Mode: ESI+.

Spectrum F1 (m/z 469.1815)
149.058 5 C7H10NaO2+
155.071 8 C8H11O3+
187.110 7 C11H16NaO+
215.029 6
233.078 19 C11H14NaO4+
261.108 11 C13H18NaO4+
389.165 5 C21H25O7+ (C3H5NaO lost)
407.170 5
467.285 9
469.180 100 C24H30NaO8+ precursor
Call: Tentative composition C24H30NaO8+. Retention time: 379 s.

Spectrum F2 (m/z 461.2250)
175.012 20
179.068 19 C5H11N2O5+
259.034 25 C7H7N4O7+
315.091 25
333.106 12
359.157 12 C14H23N4O7+
389.165 11 C15H25N4O8+ (C4H8O lost)
405.163 26 C15H25N4O9+ (C4H8 lost)
459.326 15
461.227 100 C19H33N4O9+ precursor
Call: Tentative composition C19H33N4O9+. This spectrum alone may not be enough to confirm it. Retention time: 380 s.

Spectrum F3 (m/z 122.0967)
77.039 2 C6H5+ (C2H7N lost)
79.055 13 C6H7+ (C2H5N lost)
80.057 2
81.070 2 C6H9+ (C2H3N lost)
83.060 2
106.066 24 C7H8N+ (CH4 lost)
107.073 18
108.078 2
120.081 8
122.097 100 C8H12N+ precursor
Call: Likely formula C8H11N ([M+H]+, ion C8H12N+). Retention time: 729 s.
Ranked candidates for C8H11N [M+H]+: 2,4,6-Trimethylpyridine, Cc1cc(C)nc(C)c1 (0.21); 3,5-Xylidine, Cc1cc(C)cc(N)c1 (0.04); 2,3-Xylidine, Cc1cccc(N)c1C (0.03); 2,4-Dimethylaniline, Cc1ccc(N)c(C)c1 (0.03); something else (0.69)

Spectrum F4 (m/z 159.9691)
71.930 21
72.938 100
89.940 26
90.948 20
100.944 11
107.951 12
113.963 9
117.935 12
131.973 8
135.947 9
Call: Likely inorganic or metal-containing ion. Retention time: 747 s.

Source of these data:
Acquired on: maXis
Material: swab
Study: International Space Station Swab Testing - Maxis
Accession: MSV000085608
